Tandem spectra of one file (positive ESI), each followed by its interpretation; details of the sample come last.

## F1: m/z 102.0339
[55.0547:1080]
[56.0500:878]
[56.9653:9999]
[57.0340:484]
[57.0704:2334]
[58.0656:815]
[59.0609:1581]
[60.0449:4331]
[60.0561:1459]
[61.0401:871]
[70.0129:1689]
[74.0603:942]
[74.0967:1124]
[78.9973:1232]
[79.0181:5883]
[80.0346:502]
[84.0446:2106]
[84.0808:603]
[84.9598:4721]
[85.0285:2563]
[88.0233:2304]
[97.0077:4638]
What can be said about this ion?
Formula: undetermined. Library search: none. Retention time: 1.9 min.

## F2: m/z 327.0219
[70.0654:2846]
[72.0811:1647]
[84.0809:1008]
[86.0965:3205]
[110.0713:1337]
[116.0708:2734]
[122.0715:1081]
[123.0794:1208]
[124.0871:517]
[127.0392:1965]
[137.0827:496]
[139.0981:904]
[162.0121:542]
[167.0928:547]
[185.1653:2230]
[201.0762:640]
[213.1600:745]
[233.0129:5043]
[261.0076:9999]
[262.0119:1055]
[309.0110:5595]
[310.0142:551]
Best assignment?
Likely Hirudonucleodisulfide b, CSc1c(C(O)CO)sc2nc3[nH]c(=O)[nH]c(=O)c3nc12 (C11H10N4O4S2, [M+H]+). Likely class: Pteridines and derivatives. Retention time: 1.9 min.
Peak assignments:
- 110.0713 C5H8N3+
- 122.0715 C6H8N3+
- 127.0392 C6H7O3+
- 162.0121 C7H4N3S+
- 233.0129 C9H5N4O2S+ (loss of C2H6O2S)
- 309.0110 C11H9N4O3S2+ (loss of H2O)
Chance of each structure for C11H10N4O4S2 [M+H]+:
- Hirudonucleodisulfide b, CSc1c(C(O)CO)sc2nc3[nH]c(=O)[nH]c(=O)c3nc12 0.72
- something else 0.28

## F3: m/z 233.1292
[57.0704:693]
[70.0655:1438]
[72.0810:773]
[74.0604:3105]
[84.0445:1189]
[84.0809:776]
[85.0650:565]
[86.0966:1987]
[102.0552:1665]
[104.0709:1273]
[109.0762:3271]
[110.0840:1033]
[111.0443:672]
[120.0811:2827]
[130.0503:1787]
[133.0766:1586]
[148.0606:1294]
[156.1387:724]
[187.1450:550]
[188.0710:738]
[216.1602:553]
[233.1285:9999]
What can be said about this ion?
Likely formula C13H16N2O2 ([M+H]+, ion C13H17N2O2+). This scan alone may not settle the call. Retention time: 2.0 min.
Peak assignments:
- 57.0704 C4H9+
- 70.0655 C4H8N+
- 72.0810 C4H10N+
- 74.0604 C3H8NO+
- 84.0445 C4H6NO+
- 84.0809 C5H10N+
- 85.0650 C5H9O+
- 86.0966 C5H12N+
- 102.0552 C4H8NO2+
- 104.0709 C4H10NO2+
- 109.0762 C6H9N2+
- 111.0443 C6H7O2+
- 120.0811 C8H10N+
- 133.0766 C8H9N2+
- 188.0710 C11H10NO2+ (loss of C2H7N)
- 233.1285 C13H17N2O2+ precursor
Chance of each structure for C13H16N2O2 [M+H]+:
- 2-(dimethylamino)-3-(1H-indol-3-yl)propanoic acid, CN(C)C(Cc1c[nH]c2ccccc12)C(=O)O 0.23
- something else 0.77

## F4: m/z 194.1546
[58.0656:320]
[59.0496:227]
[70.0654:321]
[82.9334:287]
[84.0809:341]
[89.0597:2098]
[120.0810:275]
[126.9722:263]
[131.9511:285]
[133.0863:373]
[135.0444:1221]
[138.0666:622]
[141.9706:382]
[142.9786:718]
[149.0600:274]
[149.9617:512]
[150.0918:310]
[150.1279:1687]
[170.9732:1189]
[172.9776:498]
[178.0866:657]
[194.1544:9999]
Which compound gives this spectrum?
Small ions: 150.1279 C10H16N+, 150.0918 C9H12NO+, 120.0810 C8H10N+, 84.0809 C5H10N+, 70.0654 C4H8N+, 59.0496 C3H7O+, 58.0656 C3H8N+. Often a marker: 84.0809 (lysine or pipecolate immonium), 70.0654 (proline immonium); isomers are possible. Formula: undetermined. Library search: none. Retention time: 1.9 min.

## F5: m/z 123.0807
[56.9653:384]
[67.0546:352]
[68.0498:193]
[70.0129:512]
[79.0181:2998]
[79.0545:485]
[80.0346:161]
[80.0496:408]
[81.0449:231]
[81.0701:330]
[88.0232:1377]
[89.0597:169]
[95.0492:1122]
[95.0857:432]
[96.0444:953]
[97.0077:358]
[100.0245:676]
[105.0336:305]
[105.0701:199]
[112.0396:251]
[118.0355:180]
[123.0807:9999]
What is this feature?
Likely formula C8H10O ([M+H]+, ion C8H11O+). Retention time: 1.9 min.
Peak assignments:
- 67.0546 C5H7+ (loss of C3H4O)
- 79.0181 C5H3O+ (loss of C3H8)
- 79.0545 C6H7+ (loss of C2H4O)
- 81.0701 C6H9+ (loss of C2H2O)
- 95.0492 C6H7O+ (loss of C2H4)
- 95.0857 C7H11+ (loss of CO)
- 105.0701 C8H9+ (loss of H2O)
- 123.0807 C8H11O+ precursor
Chance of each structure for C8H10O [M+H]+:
- 1-Phenylethanol, CC(O)c1ccccc1 0.12
- 2-Phenylethanol, OCCc1ccccc1 0.05
- 2-Methylbenzyl alcohol, Cc1ccccc1CO 0.05
- something else 0.78

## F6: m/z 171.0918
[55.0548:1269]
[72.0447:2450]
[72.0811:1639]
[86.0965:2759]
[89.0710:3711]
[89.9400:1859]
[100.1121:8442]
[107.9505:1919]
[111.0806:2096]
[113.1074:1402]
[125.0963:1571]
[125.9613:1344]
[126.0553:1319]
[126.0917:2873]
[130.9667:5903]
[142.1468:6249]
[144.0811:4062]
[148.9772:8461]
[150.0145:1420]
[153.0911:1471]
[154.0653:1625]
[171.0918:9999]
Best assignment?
Ion formula probably C11H11N2+. This spectrum alone may not be enough to confirm it. Some main peaks are unassigned, so the spectrum may be mixed. Retention time: 1.9 min.

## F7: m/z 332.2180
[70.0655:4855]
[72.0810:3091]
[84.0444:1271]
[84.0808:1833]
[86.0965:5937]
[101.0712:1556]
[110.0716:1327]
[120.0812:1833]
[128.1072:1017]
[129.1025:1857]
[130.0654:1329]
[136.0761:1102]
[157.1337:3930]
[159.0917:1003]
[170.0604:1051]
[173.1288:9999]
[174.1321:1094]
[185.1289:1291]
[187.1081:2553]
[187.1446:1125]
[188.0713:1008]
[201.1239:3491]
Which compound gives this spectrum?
Likely formula C15H29N3O5 ([M+H]+, ion C15H30N3O5+). Retention time: 2.0 min.
Peak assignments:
- 70.0655 C4H8N+
- 72.0810 C4H10N+
- 84.0444 C4H6NO+
- 84.0808 C5H10N+
- 86.0965 C5H12N+
- 101.0712 C4H9N2O+
- 110.0716 C5H8N3+
- 120.0812 C8H10N+
- 128.1072 C7H14NO+
- 129.1025 C6H13N2O+
- 130.0654 C9H8N+
- 136.0761 C8H10NO+
- 157.1337 C8H17N2O+
- 159.0917 C10H11N2+
- 170.0604 C11H8NO+
- 173.1288 C8H17N2O2+
- 185.1289 C9H17N2O2+
- 187.1081 C8H15N2O3+
- 187.1446 C9H19N2O2+
- 201.1239 C9H17N2O3+
Chance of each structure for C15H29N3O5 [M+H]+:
- Thr-Val-Ile, CCC(C)C(NC(=O)C(NC(=O)C(N)C(C)O)C(C)C)C(=O)O 0.30
- Thr-Val-Leu, CC(C)CC(NC(=O)C(NC(=O)C(N)C(C)O)C(C)C)C(=O)O 0.11
- something else 0.59

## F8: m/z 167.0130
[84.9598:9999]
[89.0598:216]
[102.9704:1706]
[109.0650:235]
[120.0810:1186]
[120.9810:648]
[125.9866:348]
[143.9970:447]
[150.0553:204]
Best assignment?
Reads as calcium adduct ion (CaC5H7N2O2+). Retention time: 1.9 min.

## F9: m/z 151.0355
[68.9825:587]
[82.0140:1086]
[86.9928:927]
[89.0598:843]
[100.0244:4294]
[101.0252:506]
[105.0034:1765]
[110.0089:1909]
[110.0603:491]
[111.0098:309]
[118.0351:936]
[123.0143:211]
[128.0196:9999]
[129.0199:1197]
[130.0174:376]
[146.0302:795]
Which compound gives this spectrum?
Reads as magnesium adduct ion (MgC5H7N2O2+). Retention time: 1.9 min.

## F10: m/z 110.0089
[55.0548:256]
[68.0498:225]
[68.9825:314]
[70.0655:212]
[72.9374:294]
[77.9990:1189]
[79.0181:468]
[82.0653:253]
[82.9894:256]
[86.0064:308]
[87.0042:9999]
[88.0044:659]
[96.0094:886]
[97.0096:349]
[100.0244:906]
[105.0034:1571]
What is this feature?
Reads as magnesium adduct ion (MgC3H4NO2+). Retention time: 2.0 min.

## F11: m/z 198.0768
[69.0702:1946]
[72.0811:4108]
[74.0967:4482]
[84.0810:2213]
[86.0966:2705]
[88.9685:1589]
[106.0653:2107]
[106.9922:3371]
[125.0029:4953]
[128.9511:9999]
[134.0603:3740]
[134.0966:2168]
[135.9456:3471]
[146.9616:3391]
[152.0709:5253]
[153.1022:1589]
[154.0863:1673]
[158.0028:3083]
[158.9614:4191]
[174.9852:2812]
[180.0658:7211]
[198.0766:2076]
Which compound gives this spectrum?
Composition C9H12NO4+; not identified further. This scan alone may not settle the call. Retention time: 2.0 min.

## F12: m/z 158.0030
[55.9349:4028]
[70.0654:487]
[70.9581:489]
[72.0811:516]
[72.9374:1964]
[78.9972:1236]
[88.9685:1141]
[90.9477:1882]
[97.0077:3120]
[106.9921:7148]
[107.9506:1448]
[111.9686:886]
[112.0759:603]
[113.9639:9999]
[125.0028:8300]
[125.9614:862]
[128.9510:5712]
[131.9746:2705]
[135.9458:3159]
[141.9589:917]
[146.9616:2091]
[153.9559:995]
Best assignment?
Likely inorganic or metal-containing ion. This scan alone may not settle the call. Retention time: 1.8 min.

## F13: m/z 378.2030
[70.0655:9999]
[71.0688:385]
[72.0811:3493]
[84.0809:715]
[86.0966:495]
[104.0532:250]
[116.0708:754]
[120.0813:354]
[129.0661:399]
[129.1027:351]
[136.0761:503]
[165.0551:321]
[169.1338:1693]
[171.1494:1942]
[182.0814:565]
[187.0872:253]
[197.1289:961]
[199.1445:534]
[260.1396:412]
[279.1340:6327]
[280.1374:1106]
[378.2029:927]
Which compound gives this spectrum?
Likely formula C19H27N3O5 ([M+H]+, ion C19H28N3O5+). This scan alone may not settle the call. Retention time: 2.0 min.
Peak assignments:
- 70.0655 C4H8N+
- 72.0811 C4H10N+
- 84.0809 C5H10N+
- 86.0966 C5H12N+
- 116.0708 C5H10NO2+
- 136.0761 C8H10NO+
- 169.1338 C9H17N2O+
- 171.1494 C9H19N2O+
- 182.0814 C9H12NO3+
- 197.1289 C10H17N2O2+
- 199.1445 C10H19N2O2+
- 260.1396 C14H18N3O2+
- 279.1340 C14H19N2O4+ (loss of C5H9NO)
- 378.2029 C19H28N3O5+ precursor

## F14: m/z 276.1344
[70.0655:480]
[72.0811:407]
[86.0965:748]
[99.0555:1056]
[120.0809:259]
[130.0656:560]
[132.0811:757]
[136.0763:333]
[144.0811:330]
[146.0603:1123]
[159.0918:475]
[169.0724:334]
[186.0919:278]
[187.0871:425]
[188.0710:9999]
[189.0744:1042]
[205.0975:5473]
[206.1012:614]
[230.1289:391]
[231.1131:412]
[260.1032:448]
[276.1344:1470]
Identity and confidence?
[M+H]+ of C14H17N3O3; probably Alanyl-tryptophan, CC(N)C(=O)NC(Cc1c[nH]c2ccccc12)C(=O)O or a near isomer. Likely class: Carboxylic acids and derivatives. Retention time: 1.8 min.
Peak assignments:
- 70.0655 C4H8N+
- 72.0811 C4H10N+
- 86.0965 C5H12N+
- 99.0555 C4H7N2O+
- 130.0656 C9H8N+
- 132.0811 C9H10N+
- 146.0603 C9H8NO+
- 159.0918 C10H11N2+
- 187.0871 C11H11N2O+ (loss of C3H7NO2)
- 188.0710 C11H10NO2+ (loss of C3H8N2O)
- 205.0975 C11H13N2O2+ (loss of C3H5NO)
- 231.1131 C13H15N2O2+ (loss of CH3NO)
- 260.1032 C13H14N3O3+ (loss of CH4)
- 276.1344 C14H18N3O3+ precursor
Chance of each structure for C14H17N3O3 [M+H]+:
- Alanyl-tryptophan, CC(N)C(=O)NC(Cc1c[nH]c2ccccc12)C(=O)O 0.73
- something else 0.27

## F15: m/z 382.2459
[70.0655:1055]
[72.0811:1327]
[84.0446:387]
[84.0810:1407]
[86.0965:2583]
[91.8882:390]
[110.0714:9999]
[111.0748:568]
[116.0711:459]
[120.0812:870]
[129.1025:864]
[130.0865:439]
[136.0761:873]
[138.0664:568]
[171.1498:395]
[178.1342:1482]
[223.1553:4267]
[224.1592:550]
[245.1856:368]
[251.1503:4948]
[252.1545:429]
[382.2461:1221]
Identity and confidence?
[M+H]+ of C18H31N5O4; a weak lead is CCC(C)C(NC(=O)C(Cc1cnc[nH]1)NC(=O)C(N)CC(C)C)C(=O)O or something close to it. Likely class: Polypeptides. Retention time: 2.0 min.
Peak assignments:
- 70.0655 C4H8N+
- 72.0811 C4H10N+
- 84.0810 C5H10N+
- 86.0965 C5H12N+
- 110.0714 C5H8N3+
- 116.0711 C5H10NO2+
- 120.0812 C8H10N+
- 129.1025 C6H13N2O+
- 130.0865 C6H12NO2+
- 136.0761 C8H10NO+
- 138.0664 C6H8N3O+
- 178.1342 C10H16N3+
- 223.1553 C11H19N4O+
- 251.1503 C12H19N4O2+
- 382.2461 C18H32N5O4+ precursor

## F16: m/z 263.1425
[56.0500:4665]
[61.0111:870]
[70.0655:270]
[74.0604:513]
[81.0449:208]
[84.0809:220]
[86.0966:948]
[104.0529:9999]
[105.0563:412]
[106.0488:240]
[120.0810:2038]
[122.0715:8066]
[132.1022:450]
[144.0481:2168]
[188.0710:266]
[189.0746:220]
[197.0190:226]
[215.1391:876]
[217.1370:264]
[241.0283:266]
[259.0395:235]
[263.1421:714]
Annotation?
Likely formula C11H22N2O3S ([M+H]+, ion C11H23N2O3S+). Likely class: Carboxylic acids and derivatives. Retention time: 1.8 min.
Peak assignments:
- 56.0500 C3H6N+
- 61.0111 C2H5S+
- 74.0604 C3H8NO+
- 86.0966 C5H12N+
- 104.0529 C4H10NS+
- 120.0810 C8H10N+
- 132.1022 C6H14NO2+
- 144.0481 C6H10NOS+
- 215.1391 C10H19N2O3+ (loss of CH4S)
- 263.1421 C11H23N2O3S+ precursor
Chance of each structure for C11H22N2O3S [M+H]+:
- Met-Leu, CSCCC(N)C(=O)NC(CC(C)C)C(=O)O 0.21
- methionylisoleucine, CCC(C)C(NC(=O)C(N)CCSC)C(=O)O 0.16
- something else 0.63

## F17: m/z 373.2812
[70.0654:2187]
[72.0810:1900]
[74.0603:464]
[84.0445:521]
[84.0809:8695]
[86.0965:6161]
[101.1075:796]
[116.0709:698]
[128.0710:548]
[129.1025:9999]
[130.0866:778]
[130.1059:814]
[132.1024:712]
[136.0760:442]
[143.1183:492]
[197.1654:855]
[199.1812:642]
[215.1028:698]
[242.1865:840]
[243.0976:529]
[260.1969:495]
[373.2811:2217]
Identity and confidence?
[M+H]+ of C18H36N4O4; a weak lead is Lys-Ile-Leu, CCC(C)C(NC(=O)C(N)CCCCN)C(=O)NC(CC(C)C)C(=O)O or something close to it. Likely class: Polypeptides. Retention time: 2.0 min.
Peak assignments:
- 70.0654 C4H8N+
- 72.0810 C4H10N+
- 74.0603 C3H8NO+
- 84.0445 C4H6NO+
- 84.0809 C5H10N+
- 86.0965 C5H12N+
- 101.1075 C5H13N2+
- 116.0709 C5H10NO2+
- 128.0710 C6H10NO2+
- 129.1025 C6H13N2O+
- 130.0866 C6H12NO2+
- 132.1024 C6H14NO2+
- 136.0760 C8H10NO+
- 143.1183 C7H15N2O+
- 197.1654 C11H21N2O+
- 199.1812 C11H23N2O+
- 215.1028 C9H15N2O4+
- 242.1865 C12H24N3O2+
- 260.1969 C12H26N3O3+
- 373.2811 C18H37N4O4+ precursor

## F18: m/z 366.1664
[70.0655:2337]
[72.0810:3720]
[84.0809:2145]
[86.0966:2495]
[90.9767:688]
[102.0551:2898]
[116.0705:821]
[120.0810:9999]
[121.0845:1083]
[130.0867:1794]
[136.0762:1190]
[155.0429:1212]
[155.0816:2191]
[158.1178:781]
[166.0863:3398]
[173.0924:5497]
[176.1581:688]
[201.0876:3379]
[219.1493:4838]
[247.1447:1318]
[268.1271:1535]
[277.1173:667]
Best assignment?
[M+H]+ of C17H23N3O6; a weak lead is Glu-Ala-Phe, CC(NC(=O)C(N)CCC(=O)O)C(=O)NC(Cc1ccccc1)C(=O)O or something close to it. Retention time: 1.9 min.
Peak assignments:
- 70.0655 C4H8N+
- 72.0810 C4H10N+
- 84.0809 C5H10N+
- 86.0966 C5H12N+
- 102.0551 C4H8NO2+
- 116.0705 C5H10NO2+
- 120.0810 C8H10N+
- 130.0867 C6H12NO2+
- 136.0762 C8H10NO+
- 155.0816 C7H11N2O2+
- 158.1178 C8H16NO2+
- 166.0863 C9H12NO2+
- 173.0924 C7H13N2O3+
- 201.0876 C8H13N2O4+
- 219.1493 C13H19N2O+
- 247.1447 C14H19N2O2+
Chance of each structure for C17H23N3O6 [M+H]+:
- Glu-Ala-Phe, CC(NC(=O)C(N)CCC(=O)O)C(=O)NC(Cc1ccccc1)C(=O)O 0.42
- something else 0.58

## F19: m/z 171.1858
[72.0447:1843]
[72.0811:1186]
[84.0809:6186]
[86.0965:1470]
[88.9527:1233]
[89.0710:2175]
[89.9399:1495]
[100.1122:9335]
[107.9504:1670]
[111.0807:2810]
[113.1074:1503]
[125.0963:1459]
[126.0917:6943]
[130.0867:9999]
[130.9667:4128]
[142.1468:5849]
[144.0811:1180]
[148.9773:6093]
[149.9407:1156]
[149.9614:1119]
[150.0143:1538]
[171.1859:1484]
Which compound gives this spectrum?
Likely formula C10H22N2 ([M+H]+, ion C10H23N2+). Some main peaks are unassigned, so the spectrum may be mixed. Retention time: 1.9 min.

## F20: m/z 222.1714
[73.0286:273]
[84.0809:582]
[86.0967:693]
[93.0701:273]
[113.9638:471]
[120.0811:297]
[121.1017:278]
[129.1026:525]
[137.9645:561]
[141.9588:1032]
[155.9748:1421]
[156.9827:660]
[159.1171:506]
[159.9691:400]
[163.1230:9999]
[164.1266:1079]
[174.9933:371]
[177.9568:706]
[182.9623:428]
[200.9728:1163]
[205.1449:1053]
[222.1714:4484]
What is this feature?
Likely formula C11H19N5 ([M+H]+, ion C11H20N5+). Retention time: 1.8 min.
Peak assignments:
- 84.0809 C5H10N+
- 86.0967 C5H12N+
- 163.1230 C10H15N2+ (loss of CH5N3)
- 205.1449 C11H17N4+ (loss of NH3)
- 222.1714 C11H20N5+ precursor

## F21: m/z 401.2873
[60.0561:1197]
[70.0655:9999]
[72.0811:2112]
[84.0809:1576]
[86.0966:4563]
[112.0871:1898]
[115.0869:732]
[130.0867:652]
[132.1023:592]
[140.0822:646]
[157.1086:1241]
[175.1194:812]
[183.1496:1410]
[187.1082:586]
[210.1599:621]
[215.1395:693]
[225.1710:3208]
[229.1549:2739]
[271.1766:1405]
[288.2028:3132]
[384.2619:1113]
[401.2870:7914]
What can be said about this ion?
[M+H]+ of C18H36N6O4; a weak lead is Arg-Ile-Ile, CCC(C)C(NC(=O)C(NC(=O)C(N)CCCN=C(N)N)C(C)CC)C(=O)O or something close to it. Likely class: Polypeptides. Retention time: 1.9 min.
Peak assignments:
- 70.0655 C4H8N+
- 72.0811 C4H10N+
- 84.0809 C5H10N+
- 86.0966 C5H12N+
- 112.0871 C5H10N3+
- 115.0869 C5H11N2O+
- 130.0867 C6H12NO2+
- 132.1023 C6H14NO2+
- 140.0822 C6H10N3O+
- 157.1086 C6H13N4O+
- 175.1194 C6H15N4O2+
- 183.1496 C10H19N2O+
- 187.1082 C8H15N2O3+
- 210.1599 C11H20N3O+
- 215.1395 C10H19N2O3+
- 225.1710 C11H21N4O+
- 229.1549 C11H21N2O3+
- 271.1766 C12H23N4O3+
- 288.2028 C12H26N5O3+
- 384.2619 C18H34N5O4+ (loss of NH3)
- 401.2870 C18H37N6O4+ precursor
Chance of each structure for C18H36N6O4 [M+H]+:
- Arg-Ile-Ile, CCC(C)C(NC(=O)C(NC(=O)C(N)CCCN=C(N)N)C(C)CC)C(=O)O 0.10
- Arg-Leu-Leu, CC(C)CC(NC(=O)C(CC(C)C)NC(=O)C(N)CCCN=C(N)N)C(=O)O 0.05
- Arg-Leu-Ile, CCC(C)C(NC(=O)C(CC(C)C)NC(=O)C(N)CCCN=C(N)N)C(=O)O 0.04
- something else 0.81

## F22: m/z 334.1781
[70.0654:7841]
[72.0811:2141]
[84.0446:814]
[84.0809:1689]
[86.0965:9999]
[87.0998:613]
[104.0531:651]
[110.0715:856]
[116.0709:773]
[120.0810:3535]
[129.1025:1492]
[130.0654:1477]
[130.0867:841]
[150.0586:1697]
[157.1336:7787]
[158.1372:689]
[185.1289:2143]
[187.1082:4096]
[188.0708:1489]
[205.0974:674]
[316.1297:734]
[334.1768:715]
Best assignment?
Ion formula probably C17H24N3O4+. Retention time: 2.0 min.
Peak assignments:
- 70.0654 C4H8N+
- 72.0811 C4H10N+
- 84.0446 C4H6NO+
- 84.0809 C5H10N+
- 86.0965 C5H12N+
- 110.0715 C5H8N3+
- 116.0709 C5H10NO2+
- 120.0810 C8H10N+
- 129.1025 C6H13N2O+
- 130.0654 C9H8N+
- 130.0867 C6H12NO2+
- 157.1336 C8H17N2O+
- 185.1289 C9H17N2O2+
- 187.1082 C8H15N2O3+
- 188.0708 C11H10NO2+
- 205.0974 C11H13N2O2+
- 334.1768 C17H24N3O4+ precursor
